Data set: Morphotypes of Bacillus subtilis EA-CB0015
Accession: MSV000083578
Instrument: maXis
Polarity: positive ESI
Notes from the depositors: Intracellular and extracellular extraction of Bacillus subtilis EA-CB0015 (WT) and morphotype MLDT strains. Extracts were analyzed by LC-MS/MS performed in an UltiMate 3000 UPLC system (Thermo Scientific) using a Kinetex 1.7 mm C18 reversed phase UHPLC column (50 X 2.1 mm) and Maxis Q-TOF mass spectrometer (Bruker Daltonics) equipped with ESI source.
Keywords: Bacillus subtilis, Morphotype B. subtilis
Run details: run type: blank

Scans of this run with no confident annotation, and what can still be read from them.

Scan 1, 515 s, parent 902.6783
133.0874 6 C6H13O3+
177.1130 4
339.3255 100 C22H43O2+
340.3280 22
341.3320 4
902.6771 3 C46H96NO15+ precursor
Identity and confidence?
Tentatively CCCCCCCCCCCCCCCCCCCC(=O)OCCOCCOCCOCCOCCOCCOCCOCCOCCOCCOCCOCCOCCO or a related isomer (C46H92O15, [M+NH4]+). Estimated probability 0.66.
Chance of each structure for C46H92O15 [M+NH4]+: CCCCCCCCCCCCCCCCCCCC(=O)OCCOCCOCCOCCOCCOCCOCCOCCOCCOCCOCCOCCOCCO 0.66; something else 0.34

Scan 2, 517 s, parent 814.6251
133.0866 5 C6H13O3+
177.1126 3
339.3250 100 C22H43O2+
340.3286 23
341.3315 3
814.6252 3 C42H88NO13+ precursor
Annotation?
C42H88NO13+; most likely C42H84O13 as [M+NH4]+. No structure assigned. Estimated probability 0.83.
Chance of each structure for C42H84O13 [M+NH4]+: CCCCCCCCCCCCCCCCCCCC(=O)OCCOCCOCCOCCOCCOCCOCCOCCOCCOCCOCCO (in silico) 0.19; something else 0.81

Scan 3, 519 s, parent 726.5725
133.0869 3
339.3248 100 C22H43O2+
340.3277 23
341.3324 3
Identity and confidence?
C38H80NO11+; most likely C38H76O11 as [M+NH4]+. No structure assigned. Estimated probability 0.76.
Chance of each structure for C38H76O11 [M+NH4]+: CCCCCCCCC=CCCCCCCCCOCCOCCOCCOCCOCCOCCOCCOCCOCCOCCO 0.23; CCCCCCCCCCCCCCCCCCCC(=O)OCCOCCOCCOCCOCCOCCOCCOCCOCCO (in silico) 0.11; something else 0.66

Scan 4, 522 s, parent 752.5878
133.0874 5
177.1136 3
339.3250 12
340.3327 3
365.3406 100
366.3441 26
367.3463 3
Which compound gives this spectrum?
Formula candidates: C42H84NNaO6P+ (100% of fragment height). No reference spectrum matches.

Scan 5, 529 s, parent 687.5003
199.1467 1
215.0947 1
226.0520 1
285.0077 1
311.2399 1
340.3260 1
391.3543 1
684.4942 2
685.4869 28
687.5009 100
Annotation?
Ion formula probably C36H72NaO10+. A better scan would help confirm this.

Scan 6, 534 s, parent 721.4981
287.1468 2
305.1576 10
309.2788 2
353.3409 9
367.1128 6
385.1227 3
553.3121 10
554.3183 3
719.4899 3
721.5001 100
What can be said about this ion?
Formula candidates: C40H69N2O9+ (90% of fragment height). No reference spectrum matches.

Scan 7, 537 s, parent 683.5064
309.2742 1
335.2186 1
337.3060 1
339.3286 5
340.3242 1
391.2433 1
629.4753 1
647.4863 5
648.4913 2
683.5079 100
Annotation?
Neutral losses: 2 H2O to 647.4863, 3 H2O to 629.4753. Formula: undetermined. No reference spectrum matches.

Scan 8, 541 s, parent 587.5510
175.0170 100
176.0200 12
193.0262 11
305.2972 11 C20H37N2+
306.2799 51 C20H36NO+
307.2871 12
307.3050 13
308.2945 70 C20H38NO+
309.2917 13 C19H37N2O+
558.0255 20
Identity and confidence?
Ion formula probably C38H71N2O2+. Estimated probability 0.60.
Chance of each structure for C38H70N2O2 [M+H]+: CCCCCC=CCC=CCCCCCCCC(=O)NCCNC(=O)CCCCCCCC=CCCCCCCCC 0.19; something else 0.81

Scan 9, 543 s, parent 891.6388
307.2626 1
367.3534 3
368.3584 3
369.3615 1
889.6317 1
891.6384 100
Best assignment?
Ion formula probably C46H92NaO14+. Another ion of the same compound would help confirm this.

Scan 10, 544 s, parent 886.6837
133.0866 6 C6H13O3+
177.1134 5 C8H17O4+
367.3561 100 C24H47O2+
368.3593 26
369.3611 3
886.6827 3 C46H96NO14+ precursor
Identity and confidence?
C46H96NO14+; most likely C46H92O14 as [M+NH4]+. No structure assigned. Estimated probability 0.87.
Chance of each structure for C46H92O14 [M+NH4]+: CCCCCCCCCCCCCCCCCCCCCC(=O)OCCOCCOCCOCCOCCOCCOCCOCCOCCOCCOCCOCCO (in silico) 0.19; something else 0.81

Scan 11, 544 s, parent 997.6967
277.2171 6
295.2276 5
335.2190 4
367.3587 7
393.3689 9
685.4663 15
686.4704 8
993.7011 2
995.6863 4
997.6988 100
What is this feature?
Formula: undetermined. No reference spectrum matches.

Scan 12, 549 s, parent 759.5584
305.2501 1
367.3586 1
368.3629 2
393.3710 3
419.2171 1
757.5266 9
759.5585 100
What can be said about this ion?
Composition C40H80NaO11+; not identified further. Another ion of the same compound would help confirm this.

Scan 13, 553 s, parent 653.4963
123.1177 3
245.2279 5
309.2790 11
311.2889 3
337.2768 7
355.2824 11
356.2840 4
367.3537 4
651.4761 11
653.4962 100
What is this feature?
By mass alone: 123.1177 C9H15+. Formula: undetermined. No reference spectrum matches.

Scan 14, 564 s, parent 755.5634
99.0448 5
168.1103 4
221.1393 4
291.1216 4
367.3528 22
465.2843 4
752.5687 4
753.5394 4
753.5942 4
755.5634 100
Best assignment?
Ion formula probably C39H81NO10P+. What was isolated is the M+1 isotope of that ion. Estimated probability 0.51.

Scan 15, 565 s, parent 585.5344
305.2945 18 C20H37N2+
306.2789 100 C20H36NO+
307.2825 22
308.2886 2
323.3068 16 C20H39N2O+
324.3111 5
558.0162 2
Best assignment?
C38H69N2O2+; most likely C38H68N2O2 as [M+H]+. No structure assigned. Estimated probability 0.75.
Chance of each structure for C38H68N2O2 [M+H]+: CCCCCC=CCC=CCCCCCCCC(=O)NCCNC(=O)CCCCCCCC=CCC=CCCCCC 0.30; something else 0.70
